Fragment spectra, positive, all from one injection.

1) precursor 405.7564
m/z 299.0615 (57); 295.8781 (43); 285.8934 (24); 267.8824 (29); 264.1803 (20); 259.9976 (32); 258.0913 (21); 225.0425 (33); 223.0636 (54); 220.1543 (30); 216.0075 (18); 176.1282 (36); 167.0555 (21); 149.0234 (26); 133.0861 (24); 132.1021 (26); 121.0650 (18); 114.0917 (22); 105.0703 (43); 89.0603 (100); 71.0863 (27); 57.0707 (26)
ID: By mass alone: 132.1021 C6H14NO2+, 121.0650 C8H9O+, 114.0917 C6H12NO+, 105.0703 C8H9+, 89.0603 C4H9O2+, 71.0863 C5H11+, 57.0707 C4H9+. Possible markers: 89.0603 (polyethylene glycol unit). No confident formula. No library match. Elutes at 264 s.

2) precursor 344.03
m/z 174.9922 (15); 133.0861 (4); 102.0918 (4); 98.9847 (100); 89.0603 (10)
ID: By mass alone: 89.0603 C4H9O2+. No confident formula. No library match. Elutes at 265 s.

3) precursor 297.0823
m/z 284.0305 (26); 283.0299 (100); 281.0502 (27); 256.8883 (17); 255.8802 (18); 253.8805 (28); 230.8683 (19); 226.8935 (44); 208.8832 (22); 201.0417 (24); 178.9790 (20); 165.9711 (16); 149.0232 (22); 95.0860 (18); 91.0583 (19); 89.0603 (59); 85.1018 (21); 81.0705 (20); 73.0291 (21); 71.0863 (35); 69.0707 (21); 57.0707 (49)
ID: By mass alone: 95.0860 C7H11+, 89.0603 C4H9O2+, 85.1018 C6H13+, 81.0705 C6H9+, 73.0291 C3H5O2+, 71.0863 C5H11+, 69.0707 C5H9+, 57.0707 C4H9+. Possible markers: 89.0603 (polyethylene glycol unit). No confident formula. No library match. Elutes at 265 s.

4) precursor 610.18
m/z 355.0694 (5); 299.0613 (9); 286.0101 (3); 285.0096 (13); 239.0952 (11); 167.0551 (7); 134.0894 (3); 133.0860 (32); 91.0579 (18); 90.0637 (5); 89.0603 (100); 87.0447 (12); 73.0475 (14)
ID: By mass alone: 89.0603 C4H9O2+, 87.0447 C4H7O2+. Possible markers: 89.0603 (polyethylene glycol unit). No confident formula. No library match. Elutes at 265 s.

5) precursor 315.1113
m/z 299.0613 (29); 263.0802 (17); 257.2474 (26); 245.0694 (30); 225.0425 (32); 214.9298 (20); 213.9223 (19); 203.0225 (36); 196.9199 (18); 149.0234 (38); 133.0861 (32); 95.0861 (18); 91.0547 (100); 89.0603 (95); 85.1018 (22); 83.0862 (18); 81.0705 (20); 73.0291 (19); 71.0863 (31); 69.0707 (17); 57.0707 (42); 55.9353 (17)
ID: By mass alone: 133.0861 C6H13O3+, 95.0861 C7H11+, 91.0547 C7H7+, 89.0603 C4H9O2+, 85.1018 C6H13+, 83.0862 C6H11+, 81.0705 C6H9+, 73.0291 C3H5O2+, 71.0863 C5H11+, 69.0707 C5H9+, 57.0707 C4H9+. Possible markers: 133.0861 (polyethylene glycol unit), 91.0547 (benzyl or tropylium), 89.0603 (polyethylene glycol unit). No confident formula. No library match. Elutes at 265 s.

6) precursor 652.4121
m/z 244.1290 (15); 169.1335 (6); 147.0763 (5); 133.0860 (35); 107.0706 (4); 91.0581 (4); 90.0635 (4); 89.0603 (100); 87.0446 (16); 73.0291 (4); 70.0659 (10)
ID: By mass alone: 89.0603 C4H9O2+, 87.0446 C4H7O2+, 70.0659 C4H8N+. Possible markers: 89.0603 (polyethylene glycol unit). No confident formula. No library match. Elutes at 267 s.

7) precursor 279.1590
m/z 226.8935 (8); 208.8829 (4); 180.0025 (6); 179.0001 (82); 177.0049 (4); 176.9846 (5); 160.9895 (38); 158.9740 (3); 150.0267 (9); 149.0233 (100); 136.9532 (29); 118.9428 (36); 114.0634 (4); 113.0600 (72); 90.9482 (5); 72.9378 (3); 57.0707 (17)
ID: By mass alone: 113.0600 C6H9O2+, 57.0707 C4H9+. No confident formula. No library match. Elutes at 267 s.

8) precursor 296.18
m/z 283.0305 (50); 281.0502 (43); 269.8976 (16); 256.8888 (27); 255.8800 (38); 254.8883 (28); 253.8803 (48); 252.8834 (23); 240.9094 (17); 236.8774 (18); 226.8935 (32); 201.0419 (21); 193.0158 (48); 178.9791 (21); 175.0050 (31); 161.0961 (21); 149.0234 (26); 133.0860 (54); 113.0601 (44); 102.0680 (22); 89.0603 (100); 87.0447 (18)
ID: By mass alone: 89.0603 C4H9O2+, 87.0447 C4H7O2+. Possible markers: 89.0603 (polyethylene glycol unit). No confident formula. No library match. Elutes at 268 s.

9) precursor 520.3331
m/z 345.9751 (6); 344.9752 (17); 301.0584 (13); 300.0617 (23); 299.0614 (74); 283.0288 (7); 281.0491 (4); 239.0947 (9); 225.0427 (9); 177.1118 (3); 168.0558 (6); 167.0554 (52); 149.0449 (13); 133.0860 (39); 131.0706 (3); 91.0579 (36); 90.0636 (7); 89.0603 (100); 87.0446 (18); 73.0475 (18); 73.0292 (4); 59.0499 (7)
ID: By mass alone: 89.0603 C4H9O2+, 87.0446 C4H7O2+, 59.0499 C3H7O+. Possible markers: 89.0603 (polyethylene glycol unit). No confident formula. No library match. Elutes at 269 s.

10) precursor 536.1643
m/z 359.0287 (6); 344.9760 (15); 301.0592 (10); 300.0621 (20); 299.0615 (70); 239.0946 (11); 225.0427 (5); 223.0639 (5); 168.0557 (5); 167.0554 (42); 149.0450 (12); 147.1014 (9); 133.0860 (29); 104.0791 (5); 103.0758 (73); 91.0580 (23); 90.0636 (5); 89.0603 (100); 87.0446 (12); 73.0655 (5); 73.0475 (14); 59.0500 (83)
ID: By mass alone: 149.0450 C5H9O5+, 103.0758 C5H11O2+, 89.0603 C4H9O2+, 87.0446 C4H7O2+, 73.0655 C4H9O+, 59.0500 C3H7O+. Possible markers: 89.0603 (polyethylene glycol unit). No confident formula. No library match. Elutes at 269 s.

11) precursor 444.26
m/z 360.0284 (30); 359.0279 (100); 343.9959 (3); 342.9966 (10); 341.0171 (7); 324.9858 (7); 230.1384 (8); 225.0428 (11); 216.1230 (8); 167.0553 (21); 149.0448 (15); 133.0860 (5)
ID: Reads as siloxane background ion. Elutes at 269 s.

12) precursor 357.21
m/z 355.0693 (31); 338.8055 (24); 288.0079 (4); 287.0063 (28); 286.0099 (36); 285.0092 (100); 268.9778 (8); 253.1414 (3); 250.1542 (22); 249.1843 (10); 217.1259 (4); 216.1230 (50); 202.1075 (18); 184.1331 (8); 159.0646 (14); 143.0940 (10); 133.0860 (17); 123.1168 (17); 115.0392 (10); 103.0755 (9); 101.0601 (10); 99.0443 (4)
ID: By mass alone: 123.1168 C9H15+, 115.0392 C5H7O3+, 103.0755 C5H11O2+, 101.0601 C5H9O2+. No confident formula. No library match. Elutes at 269 s.

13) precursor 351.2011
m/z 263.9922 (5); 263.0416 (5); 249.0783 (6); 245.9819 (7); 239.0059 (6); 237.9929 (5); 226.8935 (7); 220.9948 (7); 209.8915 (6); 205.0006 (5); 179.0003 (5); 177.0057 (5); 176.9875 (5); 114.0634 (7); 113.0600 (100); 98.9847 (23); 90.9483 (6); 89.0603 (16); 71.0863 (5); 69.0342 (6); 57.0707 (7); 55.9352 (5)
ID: By mass alone: 113.0600 C6H9O2+, 89.0603 C4H9O2+, 71.0863 C5H11+, 69.0342 C4H5O+, 57.0707 C4H9+. Possible markers: 89.0603 (polyethylene glycol unit). No confident formula. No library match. Elutes at 270 s.

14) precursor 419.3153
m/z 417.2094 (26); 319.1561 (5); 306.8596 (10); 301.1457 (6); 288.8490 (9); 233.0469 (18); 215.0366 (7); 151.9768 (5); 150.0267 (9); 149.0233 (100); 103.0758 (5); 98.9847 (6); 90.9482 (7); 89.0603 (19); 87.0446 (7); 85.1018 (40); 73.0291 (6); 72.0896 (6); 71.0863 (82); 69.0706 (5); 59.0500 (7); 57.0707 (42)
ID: By mass alone: 89.0603 C4H9O2+, 87.0446 C4H7O2+, 85.1018 C6H13+, 73.0291 C3H5O2+, 71.0863 C5H11+, 69.0706 C5H9+, 59.0500 C3H7O+. Possible markers: 89.0603 (polyethylene glycol unit). No confident formula. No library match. Elutes at 271 s.

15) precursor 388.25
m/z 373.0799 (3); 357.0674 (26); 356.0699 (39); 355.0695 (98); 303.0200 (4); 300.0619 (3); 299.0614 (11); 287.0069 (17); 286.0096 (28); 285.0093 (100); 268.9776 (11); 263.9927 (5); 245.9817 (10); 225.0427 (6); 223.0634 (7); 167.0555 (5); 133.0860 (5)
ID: Reads as siloxane background ion. Elutes at 272 s.

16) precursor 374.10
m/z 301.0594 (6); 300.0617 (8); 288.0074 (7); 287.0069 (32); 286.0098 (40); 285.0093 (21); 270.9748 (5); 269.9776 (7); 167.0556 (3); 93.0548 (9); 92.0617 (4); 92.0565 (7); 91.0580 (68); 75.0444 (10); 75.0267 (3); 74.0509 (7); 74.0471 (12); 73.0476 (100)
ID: Reads as metal adduct ion. Elutes at 273 s.

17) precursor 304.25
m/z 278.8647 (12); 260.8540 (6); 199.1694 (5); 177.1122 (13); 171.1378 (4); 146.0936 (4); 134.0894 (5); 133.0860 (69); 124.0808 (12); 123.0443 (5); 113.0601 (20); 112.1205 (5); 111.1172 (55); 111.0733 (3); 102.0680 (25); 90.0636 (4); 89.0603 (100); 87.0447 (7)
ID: By mass alone: 111.1172 C8H15+, 89.0603 C4H9O2+, 87.0447 C4H7O2+. Possible markers: 89.0603 (polyethylene glycol unit). No confident formula. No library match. Elutes at 274 s.

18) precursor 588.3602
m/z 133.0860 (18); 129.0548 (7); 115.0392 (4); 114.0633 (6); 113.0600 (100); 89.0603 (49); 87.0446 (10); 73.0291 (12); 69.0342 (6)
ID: By mass alone: 129.0548 C6H9O3+, 113.0600 C6H9O2+, 89.0603 C4H9O2+, 87.0446 C4H7O2+, 73.0291 C3H5O2+, 69.0342 C4H5O+. Possible markers: 89.0603 (polyethylene glycol unit). No confident formula. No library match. Elutes at 274 s.

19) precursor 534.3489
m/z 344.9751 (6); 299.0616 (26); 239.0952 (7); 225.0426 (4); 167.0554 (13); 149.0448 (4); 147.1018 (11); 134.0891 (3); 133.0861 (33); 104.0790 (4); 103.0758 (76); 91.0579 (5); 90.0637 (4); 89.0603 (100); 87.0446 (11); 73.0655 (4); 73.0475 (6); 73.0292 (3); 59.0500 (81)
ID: By mass alone: 147.1018 C7H15O3+, 103.0758 C5H11O2+, 89.0603 C4H9O2+, 87.0446 C4H7O2+, 59.0500 C3H7O+. Possible markers: 89.0603 (polyethylene glycol unit). No confident formula. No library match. Elutes at 275 s.

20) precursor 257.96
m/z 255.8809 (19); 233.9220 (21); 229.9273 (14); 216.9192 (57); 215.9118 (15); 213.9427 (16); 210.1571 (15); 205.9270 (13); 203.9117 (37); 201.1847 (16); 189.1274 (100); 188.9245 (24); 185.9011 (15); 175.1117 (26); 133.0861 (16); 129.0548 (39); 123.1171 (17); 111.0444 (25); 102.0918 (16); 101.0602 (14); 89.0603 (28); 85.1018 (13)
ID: No confident formula. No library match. Elutes at 276 s.

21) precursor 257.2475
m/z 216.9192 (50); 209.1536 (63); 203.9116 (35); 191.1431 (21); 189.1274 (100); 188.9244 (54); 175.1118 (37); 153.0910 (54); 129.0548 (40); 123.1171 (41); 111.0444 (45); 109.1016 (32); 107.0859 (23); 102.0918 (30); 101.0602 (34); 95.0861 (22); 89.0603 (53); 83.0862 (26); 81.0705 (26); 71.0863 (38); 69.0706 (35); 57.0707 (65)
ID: By mass alone: 101.0602 C5H9O2+, 89.0603 C4H9O2+, 83.0862 C6H11+, 71.0863 C5H11+, 69.0706 C5H9+. Possible markers: 89.0603 (polyethylene glycol unit). No confident formula. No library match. Elutes at 278 s.

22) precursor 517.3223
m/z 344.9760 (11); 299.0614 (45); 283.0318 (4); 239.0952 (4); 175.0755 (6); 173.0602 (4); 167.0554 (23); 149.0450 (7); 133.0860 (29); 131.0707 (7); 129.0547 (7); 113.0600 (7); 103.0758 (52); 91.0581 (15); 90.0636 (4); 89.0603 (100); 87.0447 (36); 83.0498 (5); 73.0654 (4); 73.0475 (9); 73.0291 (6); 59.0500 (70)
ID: By mass alone: 149.0450 C5H9O5+, 131.0707 C6H11O3+, 113.0600 C6H9O2+, 103.0758 C5H11O2+, 89.0603 C4H9O2+, 87.0447 C4H7O2+, 73.0291 C3H5O2+, 59.0500 C3H7O+. Possible markers: 89.0603 (polyethylene glycol unit). No confident formula. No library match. Elutes at 278 s.

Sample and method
Sample origin: Theonella swinhoei
Mass spectrometer: Q Exactive
Preparation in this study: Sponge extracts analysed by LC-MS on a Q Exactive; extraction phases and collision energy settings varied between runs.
Data set: Theonella swinhoei (white chemotype)
MassIVE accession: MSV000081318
